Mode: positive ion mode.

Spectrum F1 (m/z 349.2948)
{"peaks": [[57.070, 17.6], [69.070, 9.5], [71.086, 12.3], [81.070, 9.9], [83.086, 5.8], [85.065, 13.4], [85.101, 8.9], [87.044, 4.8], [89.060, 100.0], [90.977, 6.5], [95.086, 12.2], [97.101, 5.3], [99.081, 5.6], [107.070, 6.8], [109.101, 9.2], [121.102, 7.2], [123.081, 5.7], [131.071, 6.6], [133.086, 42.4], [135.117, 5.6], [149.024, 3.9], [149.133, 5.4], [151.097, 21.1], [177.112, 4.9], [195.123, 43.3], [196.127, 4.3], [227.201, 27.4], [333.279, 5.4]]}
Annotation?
Tentatively 2-[2-[2-(2-undecoxyethoxy)ethoxy]ethoxy]ethanol, CCCCCCCCCCCOCCOCCOCCOCCO or a related isomer (C19H40O5, [M+H]+). Class: Organooxygen compounds. RT 5.7 min.
Structure candidates for C19H40O5 [M+H]+, most likely first: 2-[2-[2-(2-undecoxyethoxy)ethoxy]ethoxy]ethanol, CCCCCCCCCCCOCCOCCOCCOCCO 51%; 2-[2-[2-[2-(3-methyldecoxy)ethoxy]ethoxy]ethoxy]ethanol, CCCCCCCC(C)CCOCCOCCOCCOCCO 5%; none of these 44%
Fragment ions: 57.070 C4H9+; 69.070 C5H9+; 71.086 C5H11+; 81.070 C6H9+; 83.086 C6H11+; 85.065 C5H9O+; 85.101 C6H13+; 87.044 C4H7O2+; 95.086 C7H11+; 97.101 C7H13+; 99.081 C6H11O+; 107.070 C4H11O3+; 109.101 C8H13+; 123.081 C8H11O+; 131.071 C6H11O3+; 135.117 C10H15+; 149.133 C11H17+; 151.097 C6H15O4+; 195.123 C8H19O5+

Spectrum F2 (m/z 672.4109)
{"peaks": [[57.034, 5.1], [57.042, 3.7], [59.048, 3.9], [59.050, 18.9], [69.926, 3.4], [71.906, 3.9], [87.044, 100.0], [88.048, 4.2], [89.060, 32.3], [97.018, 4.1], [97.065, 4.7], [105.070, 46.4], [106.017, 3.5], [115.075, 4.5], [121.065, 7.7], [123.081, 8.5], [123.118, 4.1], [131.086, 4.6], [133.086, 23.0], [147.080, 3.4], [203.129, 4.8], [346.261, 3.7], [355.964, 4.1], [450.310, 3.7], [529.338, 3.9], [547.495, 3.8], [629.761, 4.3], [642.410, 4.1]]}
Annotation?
Best ion formula, uncertain: C33H63KNO10+. Another ion of the same compound would help confirm this. RT 5.7 min.
Fragment ions: 57.034 C3H5O+; 59.050 C3H7O+; 87.044 C4H7O2+; 89.060 C4H9O2+; 97.065 C6H9O+; 105.070 C8H9+; 115.075 C6H11O2+; 121.065 C8H9O+; 123.081 C8H11O+; 131.086 C10H11+; 133.086 C6H13O3+; 203.129 C10H19O4+

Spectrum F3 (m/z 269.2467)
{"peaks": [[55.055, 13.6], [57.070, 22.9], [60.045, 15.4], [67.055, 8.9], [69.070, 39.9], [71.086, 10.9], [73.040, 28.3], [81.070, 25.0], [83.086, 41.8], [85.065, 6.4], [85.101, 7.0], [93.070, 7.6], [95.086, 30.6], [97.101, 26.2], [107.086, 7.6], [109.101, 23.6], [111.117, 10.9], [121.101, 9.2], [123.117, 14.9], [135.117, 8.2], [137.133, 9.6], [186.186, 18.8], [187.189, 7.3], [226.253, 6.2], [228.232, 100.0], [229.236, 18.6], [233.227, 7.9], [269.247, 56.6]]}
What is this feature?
The ion is C17H33O2+. RT 6.1 min.
Fragment ions: 55.055 C4H7+; 57.070 C4H9+; 67.055 C5H7+; 69.070 C5H9+; 71.086 C5H11+; 81.070 C6H9+; 83.086 C6H11+; 85.065 C5H9O+; 85.101 C6H13+; 93.070 C7H9+; 95.086 C7H11+; 97.101 C7H13+; 107.086 C8H11+; 109.101 C8H13+; 111.117 C8H15+; 135.117 C10H15+; 137.133 C10H17+; 233.227 C17H29+ (loss of 2 H2O); 269.247 C17H33O2+ precursor

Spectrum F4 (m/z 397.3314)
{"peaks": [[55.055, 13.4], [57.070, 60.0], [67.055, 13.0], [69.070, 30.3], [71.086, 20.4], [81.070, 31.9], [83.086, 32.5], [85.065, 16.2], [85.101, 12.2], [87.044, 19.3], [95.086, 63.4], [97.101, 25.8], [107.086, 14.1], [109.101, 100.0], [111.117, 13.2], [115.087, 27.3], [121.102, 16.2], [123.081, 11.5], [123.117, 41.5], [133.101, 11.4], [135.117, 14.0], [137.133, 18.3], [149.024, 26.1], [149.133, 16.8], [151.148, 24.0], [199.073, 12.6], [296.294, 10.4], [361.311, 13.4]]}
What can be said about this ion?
Likely formula C24H44O4 ([M+H]+, ion C24H45O4+). RT 6.2 min.
Fragment ions: 55.055 C4H7+; 57.070 C4H9+; 67.055 C5H7+; 69.070 C5H9+; 71.086 C5H11+; 81.070 C6H9+; 83.086 C6H11+; 85.065 C5H9O+; 85.101 C6H13+; 87.044 C4H7O2+; 95.086 C7H11+; 97.101 C7H13+; 107.086 C8H11+; 109.101 C8H13+; 111.117 C8H15+; 123.081 C8H11O+; 133.101 C10H13+; 135.117 C10H15+; 137.133 C10H17+; 149.133 C11H17+; 151.148 C11H19+; 361.311 C24H41O2+ (loss of 2 H2O)

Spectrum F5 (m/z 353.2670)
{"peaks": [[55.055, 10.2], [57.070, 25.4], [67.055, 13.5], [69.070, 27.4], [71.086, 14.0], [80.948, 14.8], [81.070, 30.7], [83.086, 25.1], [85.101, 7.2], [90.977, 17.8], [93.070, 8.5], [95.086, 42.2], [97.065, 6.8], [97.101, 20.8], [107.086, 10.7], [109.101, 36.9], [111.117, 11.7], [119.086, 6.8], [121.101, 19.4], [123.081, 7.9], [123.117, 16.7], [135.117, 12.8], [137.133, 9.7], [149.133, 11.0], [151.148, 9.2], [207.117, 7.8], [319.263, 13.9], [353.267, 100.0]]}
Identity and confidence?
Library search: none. No confident formula. By mass alone: 151.148 C11H19+, 149.133 C11H17+, 137.133 C10H17+, 135.117 C10H15+, 119.086 C9H11+, 111.117 C8H15+, 109.101 C8H13+, 107.086 C8H11+, 97.101 C7H13+, 95.086 C7H11+, 93.070 C7H9+, 85.101 C6H13+, 83.086 C6H11+, 81.070 C6H9+, 71.086 C5H11+, 69.070 C5H9+, 67.055 C5H7+, 57.070 C4H9+, 55.055 C4H7+. RT 6.1 min.

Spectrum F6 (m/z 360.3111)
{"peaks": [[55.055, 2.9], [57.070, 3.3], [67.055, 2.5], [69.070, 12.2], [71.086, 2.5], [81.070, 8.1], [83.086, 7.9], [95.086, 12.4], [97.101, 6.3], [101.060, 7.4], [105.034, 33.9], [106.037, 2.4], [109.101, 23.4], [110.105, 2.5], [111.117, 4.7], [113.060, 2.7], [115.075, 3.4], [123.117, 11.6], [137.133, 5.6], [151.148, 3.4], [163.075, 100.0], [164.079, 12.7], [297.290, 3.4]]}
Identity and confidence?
Likely formula C20H38O4 ([M+NH4]+, ion C20H42NO4+). RT 5.7 min.

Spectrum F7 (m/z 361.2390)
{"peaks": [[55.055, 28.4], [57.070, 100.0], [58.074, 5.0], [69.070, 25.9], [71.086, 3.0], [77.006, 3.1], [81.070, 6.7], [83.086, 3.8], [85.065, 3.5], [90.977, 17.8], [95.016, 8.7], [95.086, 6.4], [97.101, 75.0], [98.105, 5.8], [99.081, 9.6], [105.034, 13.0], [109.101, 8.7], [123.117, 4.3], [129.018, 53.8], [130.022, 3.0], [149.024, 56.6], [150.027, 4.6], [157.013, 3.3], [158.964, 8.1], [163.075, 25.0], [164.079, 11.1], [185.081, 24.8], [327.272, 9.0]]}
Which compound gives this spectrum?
Likely formula C22H32O4 ([M+H]+, ion C22H33O4+). RT 5.8 min.
Fragment ions: 55.055 C4H7+; 57.070 C4H9+; 69.070 C5H9+; 81.070 C6H9+; 95.086 C7H11+; 97.101 C7H13+; 99.081 C6H11O+; 105.034 C7H5O+; 109.101 C8H13+; 129.018 C5H5O4+; 149.024 C8H5O3+; 163.075 C10H11O2+; 185.081 C9H13O4+

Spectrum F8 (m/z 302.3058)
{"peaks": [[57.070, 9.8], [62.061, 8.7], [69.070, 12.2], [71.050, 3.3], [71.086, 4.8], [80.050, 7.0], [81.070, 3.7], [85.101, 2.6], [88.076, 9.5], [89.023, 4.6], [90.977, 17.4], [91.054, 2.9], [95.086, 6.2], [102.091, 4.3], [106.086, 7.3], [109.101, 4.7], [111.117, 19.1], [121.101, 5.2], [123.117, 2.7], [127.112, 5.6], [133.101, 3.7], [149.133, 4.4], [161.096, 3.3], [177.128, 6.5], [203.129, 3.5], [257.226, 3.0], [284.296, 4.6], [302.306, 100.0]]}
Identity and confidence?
Best ion formula, uncertain: C18H40NO2+. RT 6.2 min.
Structure candidates for C18H36O2 [M+NH4]+, most likely first: stearic acid, CCCCCCCCCCCCCCCCCC(=O)O 10%; none of these 90%
Fragment ions: 57.070 C4H9+; 62.061 C2H8NO+; 69.070 C5H9+; 71.050 C4H7O+; 71.086 C5H11+; 81.070 C6H9+; 85.101 C6H13+; 88.076 C4H10NO+; 95.086 C7H11+; 102.091 C5H12NO+; 106.086 C4H12NO2+; 109.101 C8H13+; 111.117 C8H15+; 127.112 C8H15O+; 149.133 C11H17+; 284.296 C18H38NO+ (loss of H2O); 302.306 C18H40NO2+ precursor

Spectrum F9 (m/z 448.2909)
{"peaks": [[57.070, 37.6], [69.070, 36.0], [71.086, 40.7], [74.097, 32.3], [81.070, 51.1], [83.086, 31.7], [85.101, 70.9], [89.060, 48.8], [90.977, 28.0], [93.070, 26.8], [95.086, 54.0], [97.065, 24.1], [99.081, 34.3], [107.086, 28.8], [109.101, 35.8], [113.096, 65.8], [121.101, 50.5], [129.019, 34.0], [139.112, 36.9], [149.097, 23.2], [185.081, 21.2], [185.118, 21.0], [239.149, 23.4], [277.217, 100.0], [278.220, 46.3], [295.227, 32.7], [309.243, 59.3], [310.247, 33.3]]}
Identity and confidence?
The ion is C22H42NO8+. RT 6.2 min.
Fragment ions: 57.070 C4H9+; 69.070 C5H9+; 71.086 C5H11+; 81.070 C6H9+; 83.086 C6H11+; 85.101 C6H13+; 89.060 C4H9O2+; 93.070 C7H9+; 95.086 C7H11+; 97.065 C6H9O+; 99.081 C6H11O+; 107.086 C8H11+; 109.101 C8H13+; 113.096 C7H13O+; 129.019 C5H5O4+; 139.112 C9H15O+; 149.097 C10H13O+; 185.081 C9H13O4+; 185.118 C10H17O3+; 239.149 C10H23O6+; 295.227 C18H31O3+; 309.243 C19H33O3+

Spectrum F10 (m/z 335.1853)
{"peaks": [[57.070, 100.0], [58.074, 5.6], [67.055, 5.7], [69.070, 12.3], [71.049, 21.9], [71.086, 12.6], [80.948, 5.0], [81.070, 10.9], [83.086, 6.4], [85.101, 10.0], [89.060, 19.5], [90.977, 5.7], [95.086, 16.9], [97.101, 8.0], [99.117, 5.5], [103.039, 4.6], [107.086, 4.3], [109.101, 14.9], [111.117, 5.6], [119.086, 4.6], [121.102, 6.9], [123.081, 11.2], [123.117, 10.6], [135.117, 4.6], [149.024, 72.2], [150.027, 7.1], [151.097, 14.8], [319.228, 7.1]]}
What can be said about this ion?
Best ion formula, uncertain: C19H27O5+. RT 5.7 min.
Fragment ions: 57.070 C4H9+; 67.055 C5H7+; 69.070 C5H9+; 71.049 C4H7O+; 71.086 C5H11+; 81.070 C6H9+; 83.086 C6H11+; 85.101 C6H13+; 95.086 C7H11+; 97.101 C7H13+; 99.117 C7H15+; 103.039 C4H7O3+; 107.086 C8H11+; 109.101 C8H13+; 111.117 C8H15+; 119.086 C9H11+; 123.081 C8H11O+; 135.117 C10H15+; 149.024 C8H5O3+; 151.097 C6H15O4+

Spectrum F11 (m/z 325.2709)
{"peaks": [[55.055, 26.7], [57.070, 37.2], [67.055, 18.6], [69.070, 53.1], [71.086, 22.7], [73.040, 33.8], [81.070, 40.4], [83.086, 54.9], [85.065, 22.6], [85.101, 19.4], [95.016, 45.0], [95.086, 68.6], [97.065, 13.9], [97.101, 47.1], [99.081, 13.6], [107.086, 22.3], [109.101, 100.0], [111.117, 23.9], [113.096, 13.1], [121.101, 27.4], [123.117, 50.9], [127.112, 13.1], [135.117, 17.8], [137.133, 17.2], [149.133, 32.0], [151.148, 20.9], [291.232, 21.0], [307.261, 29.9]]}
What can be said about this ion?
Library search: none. No confident formula. Precursor loses H2O to 307.261. By mass alone: 111.117 C8H15+, 109.101 C8H13+, 107.086 C8H11+, 97.101 C7H13+, 95.086 C7H11+, 85.101 C6H13+, 83.086 C6H11+, 81.070 C6H9+, 73.040 C2H5N2O+, 71.086 C5H11+, 69.070 C5H9+, 67.055 C5H7+, 57.070 C4H9+, 55.055 C4H7+. RT 5.6 min.

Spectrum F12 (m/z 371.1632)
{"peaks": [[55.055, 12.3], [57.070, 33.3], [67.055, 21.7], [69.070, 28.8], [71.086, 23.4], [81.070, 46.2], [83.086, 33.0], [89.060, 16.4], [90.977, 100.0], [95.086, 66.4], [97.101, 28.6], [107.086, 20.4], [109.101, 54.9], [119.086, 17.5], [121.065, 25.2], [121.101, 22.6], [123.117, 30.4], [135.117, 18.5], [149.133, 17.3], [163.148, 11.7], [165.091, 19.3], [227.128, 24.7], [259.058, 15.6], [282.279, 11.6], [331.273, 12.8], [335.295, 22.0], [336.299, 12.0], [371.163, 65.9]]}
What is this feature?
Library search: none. No confident formula. By mass alone: 163.148 C12H19+, 149.133 C11H17+, 135.117 C10H15+, 119.086 C9H11+, 109.101 C8H13+, 107.086 C8H11+, 97.101 C7H13+, 95.086 C7H11+, 89.060 C4H9O2+, 83.086 C6H11+, 81.070 C6H9+, 71.086 C5H11+, 69.070 C5H9+, 67.055 C5H7+, 57.070 C4H9+, 55.055 C4H7+. Often a marker: 89.060 (polyethylene glycol unit); isomers are possible. RT 6.1 min.

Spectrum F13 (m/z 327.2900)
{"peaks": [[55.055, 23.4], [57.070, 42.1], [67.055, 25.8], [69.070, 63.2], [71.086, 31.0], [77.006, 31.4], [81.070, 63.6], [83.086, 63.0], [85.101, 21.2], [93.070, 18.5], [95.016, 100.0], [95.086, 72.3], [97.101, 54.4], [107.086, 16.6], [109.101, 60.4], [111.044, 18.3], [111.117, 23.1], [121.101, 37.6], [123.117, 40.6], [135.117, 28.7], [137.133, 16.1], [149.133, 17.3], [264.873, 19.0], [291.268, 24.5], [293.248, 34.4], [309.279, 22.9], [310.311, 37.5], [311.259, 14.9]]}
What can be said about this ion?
The ion is C20H39O3+. RT 6.0 min.
Fragment ions: 55.055 C4H7+; 57.070 C4H9+; 67.055 C5H7+; 69.070 C5H9+; 71.086 C5H11+; 81.070 C6H9+; 83.086 C6H11+; 85.101 C6H13+; 93.070 C7H9+; 95.086 C7H11+; 97.101 C7H13+; 107.086 C8H11+; 109.101 C8H13+; 111.044 C6H7O2+; 111.117 C8H15+; 135.117 C10H15+; 137.133 C10H17+; 149.133 C11H17+; 291.268 C20H35O+ (loss of 2 H2O); 293.248 C19H33O2+ (loss of CH6O); 309.279 C20H37O2+ (loss of H2O); 311.259 C19H35O3+ (loss of CH4)

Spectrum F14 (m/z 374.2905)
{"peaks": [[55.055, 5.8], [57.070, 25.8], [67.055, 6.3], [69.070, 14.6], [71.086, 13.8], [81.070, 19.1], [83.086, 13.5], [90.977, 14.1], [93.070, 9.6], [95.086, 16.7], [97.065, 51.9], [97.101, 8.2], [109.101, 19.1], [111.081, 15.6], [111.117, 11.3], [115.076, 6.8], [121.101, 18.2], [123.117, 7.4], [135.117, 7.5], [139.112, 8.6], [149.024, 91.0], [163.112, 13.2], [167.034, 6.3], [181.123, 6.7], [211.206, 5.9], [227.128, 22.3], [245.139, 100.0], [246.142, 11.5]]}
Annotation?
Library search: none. No confident formula. By mass alone: 135.117 C10H15+, 111.117 C8H15+, 109.101 C8H13+, 97.101 C7H13+, 95.086 C7H11+, 93.070 C7H9+, 83.086 C6H11+, 81.070 C6H9+, 71.086 C5H11+, 69.070 C5H9+, 67.055 C5H7+, 57.070 C4H9+, 55.055 C4H7+. RT 5.8 min.

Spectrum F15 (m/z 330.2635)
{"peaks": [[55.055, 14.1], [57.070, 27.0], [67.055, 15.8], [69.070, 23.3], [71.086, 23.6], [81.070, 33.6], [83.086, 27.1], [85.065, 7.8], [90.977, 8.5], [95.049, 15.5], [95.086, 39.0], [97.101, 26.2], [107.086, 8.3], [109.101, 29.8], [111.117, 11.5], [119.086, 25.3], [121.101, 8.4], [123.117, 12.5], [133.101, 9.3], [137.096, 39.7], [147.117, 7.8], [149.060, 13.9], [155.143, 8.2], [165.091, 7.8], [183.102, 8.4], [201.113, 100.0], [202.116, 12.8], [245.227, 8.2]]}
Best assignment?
Best ion formula, uncertain: C18H36NO4+. RT 6.0 min.
Fragment ions: 55.055 C4H7+; 57.070 C4H9+; 67.055 C5H7+; 69.070 C5H9+; 71.086 C5H11+; 81.070 C6H9+; 83.086 C6H11+; 85.065 C5H9O+; 95.049 C6H7O+; 95.086 C7H11+; 97.101 C7H13+; 107.086 C8H11+; 109.101 C8H13+; 111.117 C8H15+; 119.086 C9H11+; 133.101 C10H13+; 137.096 C9H13O+; 147.117 C11H15+; 149.060 C9H9O2+; 155.143 C10H19O+; 165.091 C10H13O2+; 201.113 C10H17O4+

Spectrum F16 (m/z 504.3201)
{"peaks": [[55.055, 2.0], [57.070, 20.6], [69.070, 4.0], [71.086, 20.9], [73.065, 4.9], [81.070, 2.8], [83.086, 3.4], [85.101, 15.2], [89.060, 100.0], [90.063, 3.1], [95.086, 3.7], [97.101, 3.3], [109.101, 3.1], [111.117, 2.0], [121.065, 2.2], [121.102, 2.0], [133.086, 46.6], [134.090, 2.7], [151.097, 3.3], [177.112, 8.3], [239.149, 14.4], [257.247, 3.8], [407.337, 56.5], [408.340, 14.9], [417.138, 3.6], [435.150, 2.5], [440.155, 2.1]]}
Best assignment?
[M+NH4]+ of C22H46O9S; probably C12-alkyl-5-ethoxy-sulfate, CCCCCCCCCCCCOCCOCCOCCOCCOCCOS(=O)(=O)O or a near isomer. Class: Organic sulfuric acids and derivatives. RT 5.9 min.
Structure candidates for C22H46O9S [M+NH4]+, most likely first: C12-alkyl-5-ethoxy-sulfate, CCCCCCCCCCCCOCCOCCOCCOCCOCCOS(=O)(=O)O 71%; none of these 29%
Fragment ions: 57.070 C4H9+; 69.070 C5H9+; 71.086 C5H11+; 73.065 C4H9O+; 85.101 C6H13+; 89.060 C4H9O2+; 133.086 C6H13O3+; 177.112 C8H17O4+; 239.149 C10H23O6+; 407.337 C22H47O6+ (loss of H3NO3S)

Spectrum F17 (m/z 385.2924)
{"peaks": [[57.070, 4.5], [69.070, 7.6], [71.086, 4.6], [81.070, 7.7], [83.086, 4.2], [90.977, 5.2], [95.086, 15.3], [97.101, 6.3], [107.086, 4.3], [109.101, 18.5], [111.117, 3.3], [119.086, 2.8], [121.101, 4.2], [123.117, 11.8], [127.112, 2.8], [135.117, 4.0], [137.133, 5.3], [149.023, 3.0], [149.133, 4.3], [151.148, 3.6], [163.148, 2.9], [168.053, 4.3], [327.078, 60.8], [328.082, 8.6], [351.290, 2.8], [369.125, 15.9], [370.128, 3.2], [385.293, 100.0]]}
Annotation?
Best ion formula, uncertain: C20H42NaO5+. Another ion of the same compound would help confirm this. RT 6.0 min.

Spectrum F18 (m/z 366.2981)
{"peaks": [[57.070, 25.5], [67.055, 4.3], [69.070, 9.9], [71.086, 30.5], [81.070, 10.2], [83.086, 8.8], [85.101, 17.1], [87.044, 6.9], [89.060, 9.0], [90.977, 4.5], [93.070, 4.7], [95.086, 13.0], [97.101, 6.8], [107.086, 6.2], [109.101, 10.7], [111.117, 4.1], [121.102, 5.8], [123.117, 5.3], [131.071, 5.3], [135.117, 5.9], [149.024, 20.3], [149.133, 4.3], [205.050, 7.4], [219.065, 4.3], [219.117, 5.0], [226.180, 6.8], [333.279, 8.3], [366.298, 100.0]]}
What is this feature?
Best ion formula, uncertain: C20H41NNaO3+. Another ion of the same compound would help confirm this. RT 6.1 min.
Fragment ions: 57.070 C4H9+; 67.055 C5H7+; 69.070 C5H9+; 71.086 C5H11+; 81.070 C6H9+; 83.086 C6H11+; 85.101 C6H13+; 87.044 C4H7O2+; 93.070 C7H9+; 95.086 C7H11+; 97.101 C7H13+; 107.086 C8H11+; 109.101 C8H13+; 111.117 C8H15+; 131.071 C6H11O3+; 135.117 C10H15+; 149.133 C11H17+; 226.180 C13H24NO2+; 366.298 C20H41NNaO3+ precursor

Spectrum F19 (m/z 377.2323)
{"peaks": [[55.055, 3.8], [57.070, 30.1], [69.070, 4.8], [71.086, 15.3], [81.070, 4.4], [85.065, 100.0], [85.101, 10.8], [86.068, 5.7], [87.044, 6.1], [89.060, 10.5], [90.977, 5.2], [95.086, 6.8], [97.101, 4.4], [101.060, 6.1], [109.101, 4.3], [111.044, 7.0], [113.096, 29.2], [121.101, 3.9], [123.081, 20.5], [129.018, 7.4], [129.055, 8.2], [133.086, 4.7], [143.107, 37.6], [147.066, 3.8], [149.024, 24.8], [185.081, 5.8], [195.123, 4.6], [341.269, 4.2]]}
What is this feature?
Likely formula C22H32O5 ([M+H]+, ion C22H33O5+). RT 6.2 min.
Fragment ions: 57.070 C4H9+; 69.070 C5H9+; 71.086 C5H11+; 81.070 C6H9+; 85.065 C5H9O+; 85.101 C6H13+; 87.044 C4H7O2+; 95.086 C7H11+; 97.101 C7H13+; 101.060 C5H9O2+; 109.101 C8H13+; 111.044 C6H7O2+; 113.096 C7H13O+; 123.081 C8H11O+; 129.018 C5H5O4+; 129.055 C6H9O3+; 143.107 C8H15O2+; 149.024 C8H5O3+; 185.081 C9H13O4+; 195.123 C8H19O5+

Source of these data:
Instrument: Q Exactive
Study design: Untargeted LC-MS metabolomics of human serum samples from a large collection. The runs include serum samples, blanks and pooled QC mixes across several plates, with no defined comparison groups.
This injection: run type: blank
Project: U19 T1000 Serum Untargeted Metabolomics
Keywords: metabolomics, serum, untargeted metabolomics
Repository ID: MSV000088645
